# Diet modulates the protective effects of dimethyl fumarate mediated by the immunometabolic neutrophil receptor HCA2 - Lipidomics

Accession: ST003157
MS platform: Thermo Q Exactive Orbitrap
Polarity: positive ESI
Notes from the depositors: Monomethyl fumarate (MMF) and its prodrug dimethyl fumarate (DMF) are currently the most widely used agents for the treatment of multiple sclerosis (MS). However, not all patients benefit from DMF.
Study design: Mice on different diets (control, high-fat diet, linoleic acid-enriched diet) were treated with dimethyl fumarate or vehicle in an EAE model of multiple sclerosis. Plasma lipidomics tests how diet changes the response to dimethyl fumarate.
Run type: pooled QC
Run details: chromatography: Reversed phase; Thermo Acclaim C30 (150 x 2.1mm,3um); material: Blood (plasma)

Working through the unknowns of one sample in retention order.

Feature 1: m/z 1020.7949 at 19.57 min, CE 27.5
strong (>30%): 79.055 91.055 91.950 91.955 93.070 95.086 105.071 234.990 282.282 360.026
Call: Ion formula probably C67H106NO6+. This scan alone may not settle the call. (p = 0.84).
Annotated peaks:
  79.055 C6H7+
  91.055 C7H7+
  93.070 C7H9+
  95.086 C7H11+
  105.071 C8H9+
  282.282 C18H36NO+

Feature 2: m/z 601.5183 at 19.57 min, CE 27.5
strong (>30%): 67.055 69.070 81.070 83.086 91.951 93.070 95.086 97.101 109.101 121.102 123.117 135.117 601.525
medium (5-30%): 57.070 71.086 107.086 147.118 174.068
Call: Ion C39H69O4+, likely [M+H-H2O]+ of C39H70O5; structure open. Class: Glycerolipids. (p = 0.88).
Annotated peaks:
  57.070 C4H9+
  67.055 C5H7+
  69.070 C5H9+
  71.086 C5H11+
  81.070 C6H9+
  83.086 C6H11+
  93.070 C7H9+
  95.086 C7H11+
  97.101 C7H13+
  107.086 C8H11+
  109.101 C8H13+
  121.102 C9H13+
  123.117 C9H15+
  135.117 C10H15+
  147.118 C11H15+
  601.525 C39H69O4+ precursor

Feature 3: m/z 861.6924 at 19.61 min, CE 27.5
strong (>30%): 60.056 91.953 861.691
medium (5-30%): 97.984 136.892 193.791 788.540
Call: Ion formula C54H94NaO6+; adduct and structure open. This scan alone may not settle the call. Much of the strong signal is not assigned to this ion.

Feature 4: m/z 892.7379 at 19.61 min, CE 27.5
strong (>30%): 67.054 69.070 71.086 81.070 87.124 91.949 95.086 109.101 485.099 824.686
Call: Ion formula C57H98NO6+; adduct and structure open. Class: Glycerolipids. This scan alone may not settle the call. (p = 0.98).
Annotated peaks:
  67.054 C5H7+
  69.070 C5H9+
  71.086 C5H11+
  81.070 C6H9+
  95.086 C7H11+
  109.101 C8H13+

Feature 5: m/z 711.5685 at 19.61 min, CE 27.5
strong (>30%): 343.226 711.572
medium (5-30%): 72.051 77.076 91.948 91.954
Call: Likely the lipid CE 20:4;O (C47H76O3, [M+Na]+). (p = 0.79)

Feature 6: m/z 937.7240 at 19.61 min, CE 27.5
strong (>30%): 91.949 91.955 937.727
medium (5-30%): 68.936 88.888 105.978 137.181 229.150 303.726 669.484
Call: Ion formula probably C60H98NaO6+. This ion alone may not settle the call. Much of the strong signal is not assigned to this ion.

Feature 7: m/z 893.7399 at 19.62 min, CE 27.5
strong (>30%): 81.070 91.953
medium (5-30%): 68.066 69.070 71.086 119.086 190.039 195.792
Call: Ion formula probably C57H98NO6+. What was isolated is the M+1 isotope of that ion.

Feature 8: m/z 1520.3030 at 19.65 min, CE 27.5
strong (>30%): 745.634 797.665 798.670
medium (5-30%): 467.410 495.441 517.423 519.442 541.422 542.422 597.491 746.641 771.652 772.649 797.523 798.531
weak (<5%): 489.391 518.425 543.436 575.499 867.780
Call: Ion formula C94H176NaO12+; adduct and structure open. This ion alone may not settle the call. Much of the strong signal is not assigned to this ion.

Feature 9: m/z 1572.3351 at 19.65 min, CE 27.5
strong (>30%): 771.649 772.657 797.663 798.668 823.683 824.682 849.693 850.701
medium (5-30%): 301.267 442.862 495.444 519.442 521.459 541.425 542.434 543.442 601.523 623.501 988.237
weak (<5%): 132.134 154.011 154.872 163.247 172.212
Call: Ion formula probably C98H180NaO12+. This ion alone may not settle the call. Much of the strong signal is not assigned to this ion.

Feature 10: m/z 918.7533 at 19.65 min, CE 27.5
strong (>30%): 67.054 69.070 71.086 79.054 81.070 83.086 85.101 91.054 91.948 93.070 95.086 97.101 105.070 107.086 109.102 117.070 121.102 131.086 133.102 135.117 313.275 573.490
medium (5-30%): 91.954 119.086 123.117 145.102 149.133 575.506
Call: Ion formula probably C59H100NO6+.
Annotated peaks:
  67.054 C5H7+
  69.070 C5H9+
  71.086 C5H11+
  79.054 C6H7+
  81.070 C6H9+
  83.086 C6H11+
  85.101 C6H13+
  91.054 C7H7+
  93.070 C7H9+
  95.086 C7H11+
  97.101 C7H13+
  105.070 C8H9+
  107.086 C8H11+
  109.102 C8H13+
  117.070 C9H9+
  119.086 C9H11+
  121.102 C9H13+
  123.117 C9H15+
  131.086 C10H11+
  133.102 C10H13+
  135.117 C10H15+
  145.102 C11H13+
  149.133 C11H17+
  313.275 C19H37O3+
  573.490 C37H65O4+
  575.506 C37H67O4+

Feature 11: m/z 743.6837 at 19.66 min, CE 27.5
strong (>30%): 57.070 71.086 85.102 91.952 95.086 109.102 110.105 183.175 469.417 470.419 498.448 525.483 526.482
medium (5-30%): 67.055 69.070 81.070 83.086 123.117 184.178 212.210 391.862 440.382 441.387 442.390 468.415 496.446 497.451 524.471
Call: Fragments with one fitting formula: 123.117 C9H15+, 109.102 C8H13+, 95.086 C7H11+, 85.102 C6H13+, 83.086 C6H11+, 81.070 C6H9+, 71.086 C5H11+, 69.070 C5H9+, 67.055 C5H7+, 57.070 C4H9+.

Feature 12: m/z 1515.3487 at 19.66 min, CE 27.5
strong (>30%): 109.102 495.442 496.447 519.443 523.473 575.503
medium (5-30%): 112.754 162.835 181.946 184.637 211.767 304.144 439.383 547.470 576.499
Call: Ion formula C94H180NO12+; adduct and structure open. This ion alone may not settle the call.

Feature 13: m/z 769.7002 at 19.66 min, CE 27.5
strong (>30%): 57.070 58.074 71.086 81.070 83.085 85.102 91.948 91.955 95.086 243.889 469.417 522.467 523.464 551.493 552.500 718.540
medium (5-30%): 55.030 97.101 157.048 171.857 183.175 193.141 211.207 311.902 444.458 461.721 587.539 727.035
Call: Fragments with one fitting formula: 97.101 C7H13+, 95.086 C7H11+, 85.102 C6H13+, 83.085 C6H11+, 81.070 C6H9+, 71.086 C5H11+, 57.070 C4H9+, 55.030 C2H3N2+.

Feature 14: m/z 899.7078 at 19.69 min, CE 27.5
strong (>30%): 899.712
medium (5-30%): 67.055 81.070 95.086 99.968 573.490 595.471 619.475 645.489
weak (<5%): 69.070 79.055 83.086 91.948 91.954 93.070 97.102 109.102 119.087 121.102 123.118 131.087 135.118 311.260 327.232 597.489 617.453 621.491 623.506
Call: Ion formula probably C57H96NaO6+.
Annotated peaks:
  67.055 C5H7+
  69.070 C5H9+
  79.055 C6H7+
  81.070 C6H9+
  83.086 C6H11+
  93.070 C7H9+
  95.086 C7H11+
  97.102 C7H13+
  109.102 C8H13+
  119.087 C9H11+
  121.102 C9H13+
  123.118 C9H15+
  131.087 C10H11+
  135.118 C10H15+
  311.260 C19H35O3+
  617.453 C39H62NaO4+
  899.712 C57H96NaO6+ precursor

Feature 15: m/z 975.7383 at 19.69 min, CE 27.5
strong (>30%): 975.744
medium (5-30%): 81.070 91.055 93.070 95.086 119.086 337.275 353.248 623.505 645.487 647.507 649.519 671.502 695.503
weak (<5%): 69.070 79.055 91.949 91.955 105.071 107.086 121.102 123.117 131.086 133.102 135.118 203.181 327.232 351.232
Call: Ion formula probably C63H100NaO6+.
Annotated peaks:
  69.070 C5H9+
  79.055 C6H7+
  81.070 C6H9+
  91.055 C7H7+
  93.070 C7H9+
  95.086 C7H11+
  105.071 C8H9+
  107.086 C8H11+
  119.086 C9H11+
  121.102 C9H13+
  123.117 C9H15+
  131.086 C10H11+
  133.102 C10H13+
  135.118 C10H15+
  203.181 C15H23+
  337.275 C21H37O3+
  975.744 C63H100NaO6+ precursor

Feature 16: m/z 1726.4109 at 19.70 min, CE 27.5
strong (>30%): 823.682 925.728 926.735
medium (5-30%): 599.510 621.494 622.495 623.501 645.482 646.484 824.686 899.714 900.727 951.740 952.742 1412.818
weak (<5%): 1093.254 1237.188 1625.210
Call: Ion formula probably C112H189O12+. This ion alone may not settle the call. Much of the strong signal is not assigned to this ion.

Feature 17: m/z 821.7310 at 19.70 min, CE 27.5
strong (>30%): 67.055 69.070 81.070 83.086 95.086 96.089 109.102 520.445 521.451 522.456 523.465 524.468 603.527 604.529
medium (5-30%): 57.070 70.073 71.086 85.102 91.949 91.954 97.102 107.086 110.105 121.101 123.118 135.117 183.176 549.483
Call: Ion formula probably C50H97N2O6+. This ion alone may not settle the call. (p = 0.84).
Annotated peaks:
  57.070 C4H9+
  67.055 C5H7+
  69.070 C5H9+
  71.086 C5H11+
  81.070 C6H9+
  83.086 C6H11+
  85.102 C6H13+
  95.086 C7H11+
  97.102 C7H13+
  107.086 C8H11+
  109.102 C8H13+
  121.101 C9H13+
  123.118 C9H15+
  135.117 C10H15+
  183.176 C12H23O+
  521.451 C28H61N2O6+
  522.456 C32H60NO4+
  524.468 C32H62NO4+
  549.483 C30H65N2O6+
  604.529 C38H70NO4+

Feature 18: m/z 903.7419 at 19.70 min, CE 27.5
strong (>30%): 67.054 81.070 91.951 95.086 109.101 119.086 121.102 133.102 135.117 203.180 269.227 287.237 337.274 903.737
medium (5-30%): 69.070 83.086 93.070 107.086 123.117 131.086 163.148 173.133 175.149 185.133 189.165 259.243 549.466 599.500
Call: Ion formula probably C59H99O6+.
Annotated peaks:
  67.054 C5H7+
  69.070 C5H9+
  81.070 C6H9+
  83.086 C6H11+
  93.070 C7H9+
  95.086 C7H11+
  107.086 C8H11+
  109.101 C8H13+
  119.086 C9H11+
  121.102 C9H13+
  123.117 C9H15+
  131.086 C10H11+
  133.102 C10H13+
  135.117 C10H15+
  163.148 C12H19+
  173.133 C13H17+
  175.149 C13H19+
  185.133 C14H17+
  189.165 C14H21+
  203.180 C15H23+
  259.243 C19H31+
  269.227 C20H29+
  287.237 C20H31O+
  337.274 C21H37O3+
  549.466 C38H61O2+
  903.737 C59H99O6+ precursor

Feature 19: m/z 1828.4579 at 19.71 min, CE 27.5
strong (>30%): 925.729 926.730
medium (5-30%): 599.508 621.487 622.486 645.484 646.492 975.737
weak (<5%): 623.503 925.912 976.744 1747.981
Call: Ion formula C118H196NaO12+; adduct and structure open. This ion alone may not settle the call. Much of the strong signal is not assigned to this ion.
